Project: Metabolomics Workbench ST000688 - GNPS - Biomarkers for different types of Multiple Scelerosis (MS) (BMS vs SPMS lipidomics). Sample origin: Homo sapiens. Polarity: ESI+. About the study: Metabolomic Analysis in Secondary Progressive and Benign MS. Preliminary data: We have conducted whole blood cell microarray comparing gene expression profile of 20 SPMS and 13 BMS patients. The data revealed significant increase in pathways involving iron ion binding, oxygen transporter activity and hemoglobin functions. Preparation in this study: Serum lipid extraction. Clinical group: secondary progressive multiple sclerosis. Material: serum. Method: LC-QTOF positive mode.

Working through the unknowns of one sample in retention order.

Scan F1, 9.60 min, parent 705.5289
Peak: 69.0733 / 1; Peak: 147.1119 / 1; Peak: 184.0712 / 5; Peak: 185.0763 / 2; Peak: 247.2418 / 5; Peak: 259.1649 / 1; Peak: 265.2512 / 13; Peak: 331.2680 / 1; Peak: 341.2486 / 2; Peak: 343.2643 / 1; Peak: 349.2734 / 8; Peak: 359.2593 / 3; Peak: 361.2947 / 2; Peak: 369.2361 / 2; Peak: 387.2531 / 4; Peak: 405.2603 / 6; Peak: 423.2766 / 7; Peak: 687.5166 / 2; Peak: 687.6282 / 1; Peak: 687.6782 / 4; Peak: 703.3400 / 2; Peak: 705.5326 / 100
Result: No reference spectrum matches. Formula: undetermined. Neutral losses: H2O to 687.5166. By mass alone: 147.1119 C6H15N2O2+.

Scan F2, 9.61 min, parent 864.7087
Peak: 265.2627 / 1; Peak: 311.2559 / 2 (C19H35O3+); Peak: 339.2833 / 3; Peak: 517.4264 / 2 (C33H57O4+); Peak: 519.4365 / 4 (C33H59O4+); Peak: 543.4379 / 7 (C35H59O4+); Peak: 545.4577 / 4 (C35H61O4+); Peak: 565.4797 / 5 (C35H65O5+); Peak: 569.4563 / 2 (C37H61O4+); Peak: 577.5190 / 4 (C37H69O4+); Peak: 591.4982 / 6 (C37H67O5+); Peak: 595.4749 / 2 (C39H63O4+); Peak: 597.4880 / 7 (C39H65O4+); Peak: 599.5064 / 3; Peak: 621.4946 / 1; Peak: 623.5027 / 5 (C41H67O4+); Peak: 625.5227 / 8 (C41H69O4+); Peak: 782.5616 / 4; Peak: 806.5631 / 3; Peak: 829.6900 / 2; Peak: 847.6793 / 3 (C55H91O6+); Peak: 864.7090 / 100 (precursor)
Result: Best ion formula, uncertain: C55H94NO6+. (p = 0.90)

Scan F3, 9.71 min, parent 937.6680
Peak: 338.2771 / 2; Peak: 339.2867 / 6 (C21H39O3+); Peak: 340.2919 / 4; Peak: 602.5302 / 2; Peak: 615.4979 / 5 (C39H67O5+); Peak: 616.5017 / 9; Peak: 623.5060 / 5 (C41H67O4+); Peak: 624.5062 / 7; Peak: 625.5210 / 35 (C41H69O4+); Peak: 626.5228 / 78; Peak: 628.5394 / 4; Peak: 920.7453 / 28; Peak: 937.6699 / 100 (precursor)
Result: Best ion formula, uncertain: C59H94KO6+.

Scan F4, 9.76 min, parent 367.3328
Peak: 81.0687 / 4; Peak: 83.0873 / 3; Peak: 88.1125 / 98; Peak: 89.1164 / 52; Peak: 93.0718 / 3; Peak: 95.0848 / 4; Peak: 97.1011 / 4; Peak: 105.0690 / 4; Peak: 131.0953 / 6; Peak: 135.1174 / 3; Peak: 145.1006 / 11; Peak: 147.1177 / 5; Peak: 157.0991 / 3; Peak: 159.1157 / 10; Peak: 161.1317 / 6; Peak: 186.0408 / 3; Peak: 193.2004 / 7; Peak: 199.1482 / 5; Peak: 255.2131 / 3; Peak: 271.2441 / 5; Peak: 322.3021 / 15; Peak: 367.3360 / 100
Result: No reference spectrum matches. Formula: undetermined. By mass alone: 145.1006 C11H13+, 88.1125 C5H14N+.

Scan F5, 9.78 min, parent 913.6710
Peak: 600.5053 / 3; Peak: 601.5184 / 41 (C39H69O4+); Peak: 602.5219 / 85; Peak: 603.5332 / 6 (C39H71O4+); Peak: 604.5378 / 12; Peak: 614.4850 / 4; Peak: 896.7418 / 26; Peak: 913.6687 / 100 (precursor)
Result: Best ion formula, uncertain: C57H94KO6+. This ion alone may not settle the call. (p = 0.54)

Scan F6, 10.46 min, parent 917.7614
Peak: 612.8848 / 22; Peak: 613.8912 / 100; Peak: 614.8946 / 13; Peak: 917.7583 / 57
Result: The ion is C58H102NaO6+. This ion alone may not settle the call. Much of the strong signal is not assigned to this ion.

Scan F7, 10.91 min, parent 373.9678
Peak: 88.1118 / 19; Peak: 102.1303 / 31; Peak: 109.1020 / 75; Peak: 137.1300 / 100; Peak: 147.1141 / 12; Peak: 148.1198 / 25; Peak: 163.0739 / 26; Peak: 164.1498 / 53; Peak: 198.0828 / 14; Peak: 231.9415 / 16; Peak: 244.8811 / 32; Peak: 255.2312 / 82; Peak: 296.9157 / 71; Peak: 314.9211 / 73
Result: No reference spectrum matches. Formula: undetermined. By mass alone: 109.1020 C8H13+, 88.1118 C5H14N+.

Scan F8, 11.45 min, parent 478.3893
Peak: 88.0774 / 5; Peak: 88.1123 / 100 (C5H14N+); Peak: 149.0229 / 5 (C8H5O3+); Peak: 461.5035 / 5; Peak: 478.3866 / 43 (precursor)
Result: Best ion formula, uncertain: C29H52NO4+. (p = 0.64)

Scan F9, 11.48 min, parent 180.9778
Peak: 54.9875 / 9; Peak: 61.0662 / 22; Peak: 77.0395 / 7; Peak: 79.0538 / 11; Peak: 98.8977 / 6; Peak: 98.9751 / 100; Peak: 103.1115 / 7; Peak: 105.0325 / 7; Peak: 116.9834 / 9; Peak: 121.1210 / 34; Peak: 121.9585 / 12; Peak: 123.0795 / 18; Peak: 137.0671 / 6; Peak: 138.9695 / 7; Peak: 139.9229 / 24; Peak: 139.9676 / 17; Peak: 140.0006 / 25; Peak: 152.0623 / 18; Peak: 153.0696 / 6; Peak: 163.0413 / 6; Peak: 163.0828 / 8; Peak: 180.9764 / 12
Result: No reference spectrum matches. Formula: undetermined.

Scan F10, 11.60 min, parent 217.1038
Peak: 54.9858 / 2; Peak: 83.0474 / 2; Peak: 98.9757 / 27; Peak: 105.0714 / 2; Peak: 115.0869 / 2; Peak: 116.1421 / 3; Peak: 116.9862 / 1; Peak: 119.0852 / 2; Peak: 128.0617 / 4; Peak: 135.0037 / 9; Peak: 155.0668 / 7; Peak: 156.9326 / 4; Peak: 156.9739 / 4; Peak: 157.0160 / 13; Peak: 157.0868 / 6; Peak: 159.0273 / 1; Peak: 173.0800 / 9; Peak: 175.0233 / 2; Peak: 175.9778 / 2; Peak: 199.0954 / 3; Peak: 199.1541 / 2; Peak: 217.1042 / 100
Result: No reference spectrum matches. Formula: undetermined. By mass alone: 119.0852 C9H11+.

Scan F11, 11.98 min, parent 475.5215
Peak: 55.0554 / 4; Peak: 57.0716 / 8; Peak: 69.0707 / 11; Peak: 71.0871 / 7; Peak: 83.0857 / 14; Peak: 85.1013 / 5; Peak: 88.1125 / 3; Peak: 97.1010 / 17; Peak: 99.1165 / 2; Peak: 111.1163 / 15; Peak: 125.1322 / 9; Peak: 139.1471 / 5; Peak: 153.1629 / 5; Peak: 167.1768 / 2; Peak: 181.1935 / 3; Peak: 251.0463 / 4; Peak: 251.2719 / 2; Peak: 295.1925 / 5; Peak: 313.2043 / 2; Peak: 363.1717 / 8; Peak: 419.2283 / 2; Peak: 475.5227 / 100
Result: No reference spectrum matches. Formula: undetermined. By mass alone: 153.1629 C11H21+, 139.1471 C10H19+, 125.1322 C9H17+, 111.1163 C8H15+, 99.1165 C7H15+, 97.1010 C7H13+, 88.1125 C5H14N+, 85.1013 C6H13+, 83.0857 C6H11+, 69.0707 C5H9+, 55.0554 C4H7+.

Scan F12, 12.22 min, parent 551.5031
Peak: 71.0863 / 1 (C5H11+); Peak: 95.0853 / 1 (C7H11+); Peak: 109.1004 / 1 (C8H13+); Peak: 239.2356 / 2 (C16H31O+); Peak: 491.2619 / 1; Peak: 549.7319 / 1; Peak: 551.5010 / 100 (precursor)
Result: Best ion formula, uncertain: C35H67O4+. (p = 0.82)

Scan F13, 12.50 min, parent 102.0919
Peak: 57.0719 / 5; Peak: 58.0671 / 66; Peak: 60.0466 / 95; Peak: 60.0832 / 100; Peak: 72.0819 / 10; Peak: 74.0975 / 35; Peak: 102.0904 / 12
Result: Best ion formula, uncertain: C5H12NO+. Much of the strong signal is not assigned to this ion.
